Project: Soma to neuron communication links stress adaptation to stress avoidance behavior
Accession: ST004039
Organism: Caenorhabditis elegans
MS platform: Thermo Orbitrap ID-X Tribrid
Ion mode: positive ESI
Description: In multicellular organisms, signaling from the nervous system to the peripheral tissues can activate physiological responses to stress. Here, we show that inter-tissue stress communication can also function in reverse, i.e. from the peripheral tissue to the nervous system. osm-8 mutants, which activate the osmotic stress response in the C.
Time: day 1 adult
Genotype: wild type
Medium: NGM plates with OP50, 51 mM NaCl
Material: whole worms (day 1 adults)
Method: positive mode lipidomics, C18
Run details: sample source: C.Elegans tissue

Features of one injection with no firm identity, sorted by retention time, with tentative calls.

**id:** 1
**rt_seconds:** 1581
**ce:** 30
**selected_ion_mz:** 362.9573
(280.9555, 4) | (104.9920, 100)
Probably not a sample metabolite as such: salt cluster ion, C2H11O9Na8+. Confidence 0.95.

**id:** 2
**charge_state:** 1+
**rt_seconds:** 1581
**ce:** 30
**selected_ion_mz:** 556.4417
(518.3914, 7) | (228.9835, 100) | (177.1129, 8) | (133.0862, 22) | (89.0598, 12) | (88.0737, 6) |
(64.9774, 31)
Assigned ions: 133.0862 C6H13O3+, 89.0598 C4H9O2+. Best ion formula, uncertain: C28H62NO9+. The spectrum may be mixed.

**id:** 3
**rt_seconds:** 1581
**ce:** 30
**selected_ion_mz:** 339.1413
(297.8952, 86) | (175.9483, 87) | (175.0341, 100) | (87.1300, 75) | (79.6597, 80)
Composition C15H24NaO7+; not identified further. This ion alone may not settle the call. Some main peaks are unassigned, so the spectrum may be mixed. The spectrum may be mixed.

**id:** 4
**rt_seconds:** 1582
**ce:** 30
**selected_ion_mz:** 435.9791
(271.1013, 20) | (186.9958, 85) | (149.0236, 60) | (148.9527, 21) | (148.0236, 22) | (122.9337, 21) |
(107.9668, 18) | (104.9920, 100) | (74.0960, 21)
Probably not a sample metabolite as such: salt cluster ion, C8H12NO11Na6+. Confidence 0.62. The spectrum may be mixed.

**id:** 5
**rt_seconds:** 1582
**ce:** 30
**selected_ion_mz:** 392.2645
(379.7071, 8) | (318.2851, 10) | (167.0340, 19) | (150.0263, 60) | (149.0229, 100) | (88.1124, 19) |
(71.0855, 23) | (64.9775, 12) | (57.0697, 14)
By mass alone: 88.1124 C5H14N+, 71.0855 C5H11+, 57.0697 C4H9+. Formula: undetermined. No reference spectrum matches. The spectrum may be mixed.

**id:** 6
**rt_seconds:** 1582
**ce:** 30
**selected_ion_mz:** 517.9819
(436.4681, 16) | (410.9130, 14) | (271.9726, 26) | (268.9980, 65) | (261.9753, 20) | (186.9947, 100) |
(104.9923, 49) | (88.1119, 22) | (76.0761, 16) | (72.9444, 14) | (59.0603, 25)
Probably not a sample metabolite as such: salt cluster ion, C10H15NO13Na7+. Confidence 0.55. The spectrum may be mixed.

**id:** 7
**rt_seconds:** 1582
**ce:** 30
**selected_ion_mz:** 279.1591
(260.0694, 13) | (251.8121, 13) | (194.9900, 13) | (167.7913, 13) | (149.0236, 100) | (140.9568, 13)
Best ion formula, uncertain: C16H23O4+. Class: Benzene and substituted derivatives. Confidence 0.82. The spectrum may be mixed.
Candidates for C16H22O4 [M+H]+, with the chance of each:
  Diisobutyl phthalate, CC(C)COC(=O)c1ccccc1C(=O)OCC(C)C: 13%
  Octyl hydrogen phthalate, CCCCCCCCOC(=O)c1ccccc1C(=O)O: 4%
  Dibutyl phthalate, CCCCOC(=O)c1ccccc1C(=O)OCCCC: 4%
  something else: 79%

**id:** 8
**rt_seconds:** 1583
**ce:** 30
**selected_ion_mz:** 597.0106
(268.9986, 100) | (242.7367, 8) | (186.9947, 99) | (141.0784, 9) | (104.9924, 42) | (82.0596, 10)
Probably not a sample metabolite as such: salt cluster ion, C14H21O14Na8+. Confidence 0.94.

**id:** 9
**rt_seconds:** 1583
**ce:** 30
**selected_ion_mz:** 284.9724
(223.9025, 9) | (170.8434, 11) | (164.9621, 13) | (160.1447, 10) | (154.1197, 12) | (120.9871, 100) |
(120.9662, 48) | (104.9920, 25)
Reads as inorganic or metal-containing ion. Confidence 0.80. The spectrum may be mixed.

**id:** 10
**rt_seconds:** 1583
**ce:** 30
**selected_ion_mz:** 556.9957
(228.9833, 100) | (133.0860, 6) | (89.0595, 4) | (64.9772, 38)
Reads as inorganic or metal-containing ion. Confidence 0.80.

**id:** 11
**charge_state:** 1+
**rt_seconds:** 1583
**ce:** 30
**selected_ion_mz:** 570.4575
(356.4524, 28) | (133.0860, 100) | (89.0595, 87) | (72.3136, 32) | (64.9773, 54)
Ion C29H64NO9+, likely [M+NH4]+ of C29H60O9; structure open. Class: Organooxygen compounds. A better scan would help confirm this. Confidence 0.86.
Candidates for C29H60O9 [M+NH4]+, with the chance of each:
  CCCCCCCCCCCCCOCCOCCOCCOCCOCCOCCOCCOCCO: 29%
  CC(C)CCCCCCCCCCOCCOCCOCCOCCOCCOCCOCCOCCO: 4%
  CCCCCCCCCCCCOCC(C)OCCOCCOCCOCCOCCOCCOCCO: 3%
  something else: 64%

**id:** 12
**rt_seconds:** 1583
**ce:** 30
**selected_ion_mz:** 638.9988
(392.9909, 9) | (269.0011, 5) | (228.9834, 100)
Reads as inorganic or metal-containing ion. A better scan would help confirm this. Confidence 0.78.

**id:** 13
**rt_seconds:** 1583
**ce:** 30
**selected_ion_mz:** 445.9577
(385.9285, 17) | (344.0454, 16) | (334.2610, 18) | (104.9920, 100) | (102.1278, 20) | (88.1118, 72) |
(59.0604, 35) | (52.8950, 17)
By mass alone: 102.1278 C6H16N+, 88.1118 C5H14N+, 59.0604 C2H7N2+. Formula: undetermined. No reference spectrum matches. The spectrum may be mixed.

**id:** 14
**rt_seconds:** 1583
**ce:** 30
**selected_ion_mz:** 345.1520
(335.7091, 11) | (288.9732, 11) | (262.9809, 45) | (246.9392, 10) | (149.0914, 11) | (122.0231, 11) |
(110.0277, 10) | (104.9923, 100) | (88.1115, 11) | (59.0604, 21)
By mass alone: 122.0231 C6H4NO2+, 88.1115 C5H14N+, 59.0604 C2H7N2+. Formula: undetermined. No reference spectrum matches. The spectrum may be mixed.

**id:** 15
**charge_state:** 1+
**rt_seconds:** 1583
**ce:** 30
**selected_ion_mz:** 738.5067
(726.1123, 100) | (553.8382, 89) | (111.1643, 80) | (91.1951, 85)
Best ion formula, uncertain: C41H73NO8P+. A better scan would help confirm this. Some main peaks are unassigned, so the spectrum may be mixed.

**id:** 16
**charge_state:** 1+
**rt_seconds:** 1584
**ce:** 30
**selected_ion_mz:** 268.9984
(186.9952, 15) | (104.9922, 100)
Probably not a sample metabolite as such: salt cluster ion, C6H9O6Na4+. Confidence 0.97.

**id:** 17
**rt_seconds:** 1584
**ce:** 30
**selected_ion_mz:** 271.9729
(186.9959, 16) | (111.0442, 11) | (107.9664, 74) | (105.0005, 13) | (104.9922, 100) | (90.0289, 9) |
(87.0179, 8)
Probably not a sample metabolite as such: salt cluster ion, C4H6NO7Na4+. Confidence 0.97.

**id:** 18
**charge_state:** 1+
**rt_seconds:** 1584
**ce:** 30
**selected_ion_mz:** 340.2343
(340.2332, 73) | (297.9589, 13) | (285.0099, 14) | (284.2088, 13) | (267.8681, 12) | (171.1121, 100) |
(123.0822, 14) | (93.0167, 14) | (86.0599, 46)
By mass alone: 171.1121 C8H15N2O2+, 86.0599 C4H8NO+. Candidate ion formulas, none certain: C16H30N5O3+, score 0.40. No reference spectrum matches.

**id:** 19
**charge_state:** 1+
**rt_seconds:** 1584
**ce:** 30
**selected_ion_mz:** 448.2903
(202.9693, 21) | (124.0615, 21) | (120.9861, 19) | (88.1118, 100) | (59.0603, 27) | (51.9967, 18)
Composition C22H42NO8+; not identified further. A better scan would help confirm this. The spectrum may be mixed.

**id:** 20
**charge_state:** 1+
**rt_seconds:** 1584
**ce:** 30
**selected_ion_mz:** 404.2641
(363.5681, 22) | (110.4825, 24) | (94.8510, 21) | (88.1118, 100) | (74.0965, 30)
Best ion formula, uncertain: C20H38NO7+. This ion alone may not settle the call. Confidence 0.81.

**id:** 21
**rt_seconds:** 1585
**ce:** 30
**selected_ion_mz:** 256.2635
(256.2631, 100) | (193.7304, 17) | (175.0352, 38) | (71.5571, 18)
Best ion formula, uncertain: C16H34NO+. Possibly formed in the source. The spectrum may be mixed.

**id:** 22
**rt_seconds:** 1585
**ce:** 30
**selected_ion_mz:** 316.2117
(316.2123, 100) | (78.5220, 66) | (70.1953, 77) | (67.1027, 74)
Composition C16H30NO5+; not identified further. A better scan would help confirm this. Some main peaks are unassigned, so the spectrum may be mixed.

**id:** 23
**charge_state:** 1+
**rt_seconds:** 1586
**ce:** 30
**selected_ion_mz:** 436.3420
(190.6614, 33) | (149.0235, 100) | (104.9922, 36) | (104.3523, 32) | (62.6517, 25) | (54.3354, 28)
Composition C26H46NO4+; not identified further. A better scan would help confirm this. Some main peaks are unassigned, so the spectrum may be mixed.

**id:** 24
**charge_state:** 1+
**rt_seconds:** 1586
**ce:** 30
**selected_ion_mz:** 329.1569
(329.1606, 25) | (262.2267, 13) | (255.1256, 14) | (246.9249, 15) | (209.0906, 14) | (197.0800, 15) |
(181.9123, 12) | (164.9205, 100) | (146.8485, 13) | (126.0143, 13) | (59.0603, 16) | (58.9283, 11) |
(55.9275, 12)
Best ion formula, uncertain: C14H26NaO7+. This ion alone may not settle the call. Some main peaks are unassigned, so the spectrum may be mixed. The spectrum may be mixed.

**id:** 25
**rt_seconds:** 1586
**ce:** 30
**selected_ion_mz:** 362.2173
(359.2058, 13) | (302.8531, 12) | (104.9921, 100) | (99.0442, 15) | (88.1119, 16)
By mass alone: 99.0442 C5H7O2+, 88.1119 C5H14N+. Formula: undetermined. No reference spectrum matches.
